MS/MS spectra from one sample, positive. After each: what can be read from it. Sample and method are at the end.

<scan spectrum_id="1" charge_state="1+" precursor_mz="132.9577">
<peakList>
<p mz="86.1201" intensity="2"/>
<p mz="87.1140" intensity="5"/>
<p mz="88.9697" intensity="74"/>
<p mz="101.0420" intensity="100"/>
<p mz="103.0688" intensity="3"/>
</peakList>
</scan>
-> Reads as inorganic or metal-containing ion. A better scan would help confirm this. Observed at 11.6 min.

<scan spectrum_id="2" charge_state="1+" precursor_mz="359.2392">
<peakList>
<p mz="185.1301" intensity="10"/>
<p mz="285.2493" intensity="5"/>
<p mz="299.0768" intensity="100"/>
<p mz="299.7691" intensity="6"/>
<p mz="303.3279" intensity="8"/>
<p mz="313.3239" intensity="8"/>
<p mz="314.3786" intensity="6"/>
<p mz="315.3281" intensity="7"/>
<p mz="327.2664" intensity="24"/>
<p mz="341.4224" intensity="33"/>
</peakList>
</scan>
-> Reads as siloxane background ion. A better scan would help confirm this. Observed at 11.8 min.

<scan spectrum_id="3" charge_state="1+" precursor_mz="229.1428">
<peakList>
<p mz="83.1065" intensity="5"/>
<p mz="111.0382" intensity="7"/>
<p mz="129.0672" intensity="39"/>
<p mz="141.1711" intensity="4"/>
<p mz="145.1033" intensity="4"/>
<p mz="147.0677" intensity="47"/>
<p mz="185.0978" intensity="6"/>
<p mz="193.0992" intensity="12"/>
<p mz="199.0411" intensity="8"/>
<p mz="211.1322" intensity="100" ion="C12H19O3+ (H2O lost)"/>
</peakList>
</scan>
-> Best ion formula, uncertain: C12H21O4+. A better scan would help confirm this. Observed at 8.4 min.

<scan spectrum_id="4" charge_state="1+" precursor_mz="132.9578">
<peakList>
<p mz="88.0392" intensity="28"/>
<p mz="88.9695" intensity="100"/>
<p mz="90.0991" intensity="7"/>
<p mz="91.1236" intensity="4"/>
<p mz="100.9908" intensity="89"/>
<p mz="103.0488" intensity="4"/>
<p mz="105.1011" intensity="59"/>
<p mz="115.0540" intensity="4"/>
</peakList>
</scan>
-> Reads as inorganic or metal-containing ion. A better scan would help confirm this. Observed at 10.0 min.

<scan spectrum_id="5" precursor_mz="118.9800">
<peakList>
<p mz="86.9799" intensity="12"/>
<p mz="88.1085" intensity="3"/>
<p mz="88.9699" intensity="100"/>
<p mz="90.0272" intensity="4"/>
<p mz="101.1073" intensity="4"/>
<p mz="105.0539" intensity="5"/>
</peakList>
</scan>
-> Reads as inorganic or metal-containing ion. A better scan would help confirm this. Observed at 9.9 min.

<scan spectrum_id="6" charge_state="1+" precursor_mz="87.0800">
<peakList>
<p mz="55.0547" intensity="100" ion="C4H7+ (CH4O lost)"/>
<p mz="57.1245" intensity="13"/>
<p mz="69.0631" intensity="15"/>
</peakList>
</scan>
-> Likely formula C5H10O ([M+H]+, ion C5H11O+). Class: Organooxygen compounds. A better scan would help confirm this. Observed at 12.0 min.
Structure candidates for C5H10O [M+H]+, most likely first: Isovaleraldehyde, CC(C)CC=O (0.16) | 2-methylbutanal, CCC(C)C=O (0.08) | 2-methyl-3-buten-2-ol, C=CC(C)(C)O (0.05) | 2-penten-1-ol, CCC=CCO (0.03) | none of these (0.68)

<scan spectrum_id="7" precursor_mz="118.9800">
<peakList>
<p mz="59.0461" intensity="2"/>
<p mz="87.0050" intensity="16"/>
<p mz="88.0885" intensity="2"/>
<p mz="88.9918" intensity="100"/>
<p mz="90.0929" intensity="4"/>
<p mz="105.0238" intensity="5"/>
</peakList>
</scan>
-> Reads as inorganic or metal-containing ion. A better scan would help confirm this. Observed at 10.5 min.

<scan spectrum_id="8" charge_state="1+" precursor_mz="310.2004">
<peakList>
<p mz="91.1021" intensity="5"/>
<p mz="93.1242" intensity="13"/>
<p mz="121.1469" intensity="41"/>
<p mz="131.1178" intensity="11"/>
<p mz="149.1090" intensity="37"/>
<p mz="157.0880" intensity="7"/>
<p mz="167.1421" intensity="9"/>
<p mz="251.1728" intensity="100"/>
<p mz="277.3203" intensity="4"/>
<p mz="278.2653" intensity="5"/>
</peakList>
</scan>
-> Composition C15H29NNaO4+; not identified further. Another ion of the same compound would help confirm this. Much of the strong signal is not assigned to this ion. Observed at 10.3 min.

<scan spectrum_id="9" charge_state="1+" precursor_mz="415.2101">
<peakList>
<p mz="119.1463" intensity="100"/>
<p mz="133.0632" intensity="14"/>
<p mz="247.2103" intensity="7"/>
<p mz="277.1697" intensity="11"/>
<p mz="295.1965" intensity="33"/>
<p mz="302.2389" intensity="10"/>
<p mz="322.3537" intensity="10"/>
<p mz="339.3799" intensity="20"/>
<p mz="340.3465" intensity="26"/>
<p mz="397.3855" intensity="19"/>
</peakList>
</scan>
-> Best ion formula, uncertain: C24H31O6+. A better scan would help confirm this. Much of the strong signal is not assigned to this ion. Observed at 11.6 min.

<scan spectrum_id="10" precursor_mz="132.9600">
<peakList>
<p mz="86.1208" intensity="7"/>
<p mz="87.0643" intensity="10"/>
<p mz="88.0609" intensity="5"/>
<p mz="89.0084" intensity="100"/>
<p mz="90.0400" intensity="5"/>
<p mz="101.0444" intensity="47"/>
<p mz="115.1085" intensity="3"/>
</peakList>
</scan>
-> Reads as inorganic or metal-containing ion. A better scan would help confirm this. Observed at 9.5 min.

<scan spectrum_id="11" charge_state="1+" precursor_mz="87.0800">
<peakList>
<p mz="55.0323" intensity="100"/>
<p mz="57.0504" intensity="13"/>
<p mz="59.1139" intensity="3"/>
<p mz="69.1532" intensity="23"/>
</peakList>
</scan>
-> Composition C5H11O+; not identified further. A better scan would help confirm this. Much of the strong signal is not assigned to this ion. Observed at 11.8 min.

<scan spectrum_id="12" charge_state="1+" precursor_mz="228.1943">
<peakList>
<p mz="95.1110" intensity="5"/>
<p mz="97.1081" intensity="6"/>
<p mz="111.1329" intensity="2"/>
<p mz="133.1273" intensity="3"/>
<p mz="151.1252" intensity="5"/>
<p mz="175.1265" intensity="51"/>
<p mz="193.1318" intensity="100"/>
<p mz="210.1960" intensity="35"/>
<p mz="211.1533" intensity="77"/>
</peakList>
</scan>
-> Best ion formula, uncertain: C13H26NO2+. A better scan would help confirm this. Much of the strong signal is not assigned to this ion. Observed at 11.1 min.

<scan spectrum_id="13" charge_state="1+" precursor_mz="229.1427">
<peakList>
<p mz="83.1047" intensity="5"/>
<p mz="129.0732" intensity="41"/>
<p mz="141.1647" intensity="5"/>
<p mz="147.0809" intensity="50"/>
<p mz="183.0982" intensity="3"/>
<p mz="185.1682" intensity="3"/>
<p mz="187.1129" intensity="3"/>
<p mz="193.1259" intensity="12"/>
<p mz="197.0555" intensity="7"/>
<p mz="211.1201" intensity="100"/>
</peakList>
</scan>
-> Best ion formula, uncertain: C12H21O4+. A better scan would help confirm this. Much of the strong signal is not assigned to this ion. Observed at 9.2 min.

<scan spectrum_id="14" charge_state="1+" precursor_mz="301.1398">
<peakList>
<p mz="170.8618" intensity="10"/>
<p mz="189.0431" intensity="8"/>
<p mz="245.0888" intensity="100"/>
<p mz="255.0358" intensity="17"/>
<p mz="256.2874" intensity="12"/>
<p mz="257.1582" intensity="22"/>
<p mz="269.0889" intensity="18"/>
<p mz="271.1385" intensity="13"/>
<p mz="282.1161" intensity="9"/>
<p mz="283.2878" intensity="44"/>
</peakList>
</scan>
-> Best ion formula, uncertain: C16H22NaO4+. Another ion of the same compound would help confirm this. Much of the strong signal is not assigned to this ion. Observed at 11.9 min.

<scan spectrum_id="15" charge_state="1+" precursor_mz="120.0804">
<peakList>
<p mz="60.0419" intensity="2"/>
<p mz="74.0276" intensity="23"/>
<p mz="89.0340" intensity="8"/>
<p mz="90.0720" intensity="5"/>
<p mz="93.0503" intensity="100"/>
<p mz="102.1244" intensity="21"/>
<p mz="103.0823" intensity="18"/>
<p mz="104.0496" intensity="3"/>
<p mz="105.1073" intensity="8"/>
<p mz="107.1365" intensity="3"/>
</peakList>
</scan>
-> Best ion formula, uncertain: C8H10N+. A better scan would help confirm this. Much of the strong signal is not assigned to this ion. Observed at 8.4 min.

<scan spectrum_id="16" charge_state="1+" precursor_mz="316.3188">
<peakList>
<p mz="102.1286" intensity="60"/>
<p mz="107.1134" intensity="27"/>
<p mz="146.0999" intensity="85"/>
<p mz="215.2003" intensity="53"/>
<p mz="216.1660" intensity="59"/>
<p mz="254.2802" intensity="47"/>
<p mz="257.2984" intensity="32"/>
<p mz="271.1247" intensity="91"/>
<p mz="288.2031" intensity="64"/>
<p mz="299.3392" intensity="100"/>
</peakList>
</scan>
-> Best ion formula, uncertain: C19H42NO2+. A better scan would help confirm this. Much of the strong signal is not assigned to this ion. Observed at 11.2 min.

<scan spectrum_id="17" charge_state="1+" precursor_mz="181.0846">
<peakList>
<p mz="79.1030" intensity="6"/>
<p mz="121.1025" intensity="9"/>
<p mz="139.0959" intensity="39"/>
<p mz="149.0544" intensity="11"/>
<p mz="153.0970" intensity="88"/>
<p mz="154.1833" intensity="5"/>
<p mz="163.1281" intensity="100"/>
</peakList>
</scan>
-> Best ion formula, uncertain: C10H13O3+. A better scan would help confirm this. Much of the strong signal is not assigned to this ion. Observed at 11.2 min.

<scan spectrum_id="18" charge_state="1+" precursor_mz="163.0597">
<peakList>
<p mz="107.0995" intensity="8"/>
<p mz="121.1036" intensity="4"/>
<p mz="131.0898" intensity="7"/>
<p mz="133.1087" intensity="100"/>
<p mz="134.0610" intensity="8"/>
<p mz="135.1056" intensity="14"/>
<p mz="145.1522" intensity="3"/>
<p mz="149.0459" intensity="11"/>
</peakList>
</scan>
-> Best ion formula, uncertain: C6H11O5+. A better scan would help confirm this. Much of the strong signal is not assigned to this ion. Observed at 10.5 min.

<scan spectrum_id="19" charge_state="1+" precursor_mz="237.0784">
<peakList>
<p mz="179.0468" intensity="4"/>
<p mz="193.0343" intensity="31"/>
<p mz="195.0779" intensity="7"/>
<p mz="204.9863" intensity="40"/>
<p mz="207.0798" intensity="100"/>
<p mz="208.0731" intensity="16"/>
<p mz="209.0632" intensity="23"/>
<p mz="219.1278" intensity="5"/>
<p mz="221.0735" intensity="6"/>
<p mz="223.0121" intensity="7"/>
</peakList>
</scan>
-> Reads as siloxane background ion. A better scan would help confirm this. Observed at 11.5 min.

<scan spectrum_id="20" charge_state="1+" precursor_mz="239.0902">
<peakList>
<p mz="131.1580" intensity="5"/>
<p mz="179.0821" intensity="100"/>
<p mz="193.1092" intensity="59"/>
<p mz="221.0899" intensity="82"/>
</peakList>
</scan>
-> Composition C12H15O5+; not identified further. A better scan would help confirm this. Much of the strong signal is not assigned to this ion. Observed at 10.4 min.

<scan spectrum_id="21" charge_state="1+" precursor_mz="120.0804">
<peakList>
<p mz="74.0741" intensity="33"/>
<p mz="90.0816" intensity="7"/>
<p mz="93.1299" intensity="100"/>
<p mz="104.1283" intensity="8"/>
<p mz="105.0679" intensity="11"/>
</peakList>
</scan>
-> Best ion formula, uncertain: C8H10N+. A better scan would help confirm this. Much of the strong signal is not assigned to this ion. Observed at 7.8 min.

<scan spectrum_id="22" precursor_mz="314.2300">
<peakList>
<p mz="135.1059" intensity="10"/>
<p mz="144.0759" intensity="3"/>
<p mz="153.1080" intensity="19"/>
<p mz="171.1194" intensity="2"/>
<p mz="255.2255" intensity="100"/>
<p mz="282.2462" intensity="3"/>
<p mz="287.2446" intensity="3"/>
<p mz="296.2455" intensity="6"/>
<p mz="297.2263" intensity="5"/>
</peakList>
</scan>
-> Best ion formula, uncertain: C17H32NO4+. A better scan would help confirm this. Much of the strong signal is not assigned to this ion. Observed at 10.9 min.

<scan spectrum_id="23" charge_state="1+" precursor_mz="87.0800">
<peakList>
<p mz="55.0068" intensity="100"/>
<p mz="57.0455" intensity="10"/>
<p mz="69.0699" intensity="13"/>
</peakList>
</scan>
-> Composition C5H11O+; not identified further. A better scan would help confirm this. Much of the strong signal is not assigned to this ion. Observed at 12.0 min.

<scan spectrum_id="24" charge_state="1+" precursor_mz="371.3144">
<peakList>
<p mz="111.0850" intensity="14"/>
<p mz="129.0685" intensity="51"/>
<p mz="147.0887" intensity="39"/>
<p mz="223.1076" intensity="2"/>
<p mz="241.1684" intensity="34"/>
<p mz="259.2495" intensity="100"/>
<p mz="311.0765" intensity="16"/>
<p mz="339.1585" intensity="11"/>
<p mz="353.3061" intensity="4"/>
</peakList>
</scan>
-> Best ion formula, uncertain: C22H43O4+. A better scan would help confirm this. Much of the strong signal is not assigned to this ion. Observed at 11.6 min.

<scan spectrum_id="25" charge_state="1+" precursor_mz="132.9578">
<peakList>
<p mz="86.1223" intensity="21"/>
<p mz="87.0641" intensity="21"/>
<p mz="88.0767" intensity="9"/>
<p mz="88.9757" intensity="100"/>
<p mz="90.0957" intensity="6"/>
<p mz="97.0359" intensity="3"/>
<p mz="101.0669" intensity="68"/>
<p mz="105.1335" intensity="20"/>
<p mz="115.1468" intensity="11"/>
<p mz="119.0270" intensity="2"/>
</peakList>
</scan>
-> Reads as inorganic or metal-containing ion. A better scan would help confirm this. Observed at 8.5 min.

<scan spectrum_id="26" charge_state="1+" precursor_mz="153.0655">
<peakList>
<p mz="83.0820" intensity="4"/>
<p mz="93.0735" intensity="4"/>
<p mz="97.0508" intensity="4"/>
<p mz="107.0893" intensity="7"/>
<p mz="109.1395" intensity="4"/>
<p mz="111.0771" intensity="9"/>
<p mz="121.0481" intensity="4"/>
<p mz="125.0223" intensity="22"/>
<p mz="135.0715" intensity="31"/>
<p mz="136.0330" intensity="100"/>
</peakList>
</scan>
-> Best ion formula, uncertain: C7H9N2O2+. A better scan would help confirm this. Much of the strong signal is not assigned to this ion. Observed at 7.7 min.

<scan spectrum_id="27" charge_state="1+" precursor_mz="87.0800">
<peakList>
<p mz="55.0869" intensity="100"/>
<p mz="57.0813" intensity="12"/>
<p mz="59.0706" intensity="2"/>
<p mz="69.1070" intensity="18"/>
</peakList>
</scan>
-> Best ion formula, uncertain: C5H11O+. A better scan would help confirm this. Much of the strong signal is not assigned to this ion. Observed at 11.8 min.

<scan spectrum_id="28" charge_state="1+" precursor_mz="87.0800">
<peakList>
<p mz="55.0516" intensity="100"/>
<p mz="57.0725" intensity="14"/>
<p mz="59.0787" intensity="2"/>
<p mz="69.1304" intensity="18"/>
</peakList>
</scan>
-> Composition C5H11O+; not identified further. A better scan would help confirm this. Much of the strong signal is not assigned to this ion. Observed at 11.9 min.

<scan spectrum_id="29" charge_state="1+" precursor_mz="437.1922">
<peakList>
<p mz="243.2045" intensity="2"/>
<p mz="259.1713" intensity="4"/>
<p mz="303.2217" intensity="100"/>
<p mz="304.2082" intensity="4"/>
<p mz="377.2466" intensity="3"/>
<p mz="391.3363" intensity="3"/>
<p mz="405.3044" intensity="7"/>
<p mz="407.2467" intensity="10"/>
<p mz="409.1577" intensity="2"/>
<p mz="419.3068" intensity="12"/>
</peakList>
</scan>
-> Best ion formula, uncertain: C24H30NaO6+. Another ion of the same compound would help confirm this. Much of the strong signal is not assigned to this ion. Observed at 11.5 min.

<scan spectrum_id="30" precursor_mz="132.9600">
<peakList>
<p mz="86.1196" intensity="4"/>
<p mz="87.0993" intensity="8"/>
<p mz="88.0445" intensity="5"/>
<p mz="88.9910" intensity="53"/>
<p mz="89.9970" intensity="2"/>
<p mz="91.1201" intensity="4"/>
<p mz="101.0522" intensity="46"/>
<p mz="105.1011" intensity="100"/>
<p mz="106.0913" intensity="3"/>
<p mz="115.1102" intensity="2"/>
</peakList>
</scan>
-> Reads as inorganic or metal-containing ion. A better scan would help confirm this. Observed at 10.9 min.

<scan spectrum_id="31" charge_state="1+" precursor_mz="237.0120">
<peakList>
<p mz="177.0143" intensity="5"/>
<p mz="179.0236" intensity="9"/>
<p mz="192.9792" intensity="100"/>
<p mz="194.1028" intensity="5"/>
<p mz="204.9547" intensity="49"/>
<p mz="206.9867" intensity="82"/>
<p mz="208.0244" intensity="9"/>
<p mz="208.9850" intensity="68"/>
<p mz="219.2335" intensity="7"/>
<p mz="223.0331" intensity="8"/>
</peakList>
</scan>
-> Reads as inorganic or metal-containing ion. A better scan would help confirm this. Observed at 12.0 min.

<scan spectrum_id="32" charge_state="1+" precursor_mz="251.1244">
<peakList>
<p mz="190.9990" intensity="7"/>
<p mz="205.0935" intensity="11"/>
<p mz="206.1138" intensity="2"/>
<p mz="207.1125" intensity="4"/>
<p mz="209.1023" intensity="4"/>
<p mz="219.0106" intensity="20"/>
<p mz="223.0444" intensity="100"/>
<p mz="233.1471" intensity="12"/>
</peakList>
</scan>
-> Best ion formula, uncertain: C12H20NaO4+. Another ion of the same compound would help confirm this. Much of the strong signal is not assigned to this ion. Observed at 9.2 min.

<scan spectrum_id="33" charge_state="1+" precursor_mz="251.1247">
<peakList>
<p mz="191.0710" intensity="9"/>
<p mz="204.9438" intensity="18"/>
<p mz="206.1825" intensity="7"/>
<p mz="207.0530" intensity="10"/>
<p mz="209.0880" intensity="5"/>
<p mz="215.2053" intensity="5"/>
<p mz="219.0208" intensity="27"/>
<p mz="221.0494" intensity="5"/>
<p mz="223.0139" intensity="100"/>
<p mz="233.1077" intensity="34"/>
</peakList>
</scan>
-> Composition C12H20NaO4+; not identified further. Another ion of the same compound would help confirm this. Much of the strong signal is not assigned to this ion. Observed at 8.6 min.

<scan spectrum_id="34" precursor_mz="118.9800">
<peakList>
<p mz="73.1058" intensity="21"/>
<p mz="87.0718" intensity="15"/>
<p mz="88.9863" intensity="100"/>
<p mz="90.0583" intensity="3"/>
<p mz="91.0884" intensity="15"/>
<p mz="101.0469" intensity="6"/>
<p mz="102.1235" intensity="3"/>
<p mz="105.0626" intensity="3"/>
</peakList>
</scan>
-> Reads as inorganic or metal-containing ion. A better scan would help confirm this. Observed at 9.2 min.

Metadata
MS platform: LTQ Orbitrap Velos (Thermo Scientific)
Study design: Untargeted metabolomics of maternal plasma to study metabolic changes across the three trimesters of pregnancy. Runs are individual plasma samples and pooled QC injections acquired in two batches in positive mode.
Run type: pooled QC
Title: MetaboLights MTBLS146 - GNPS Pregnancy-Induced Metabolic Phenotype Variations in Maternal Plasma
Keywords: Homo sapiens
MassIVE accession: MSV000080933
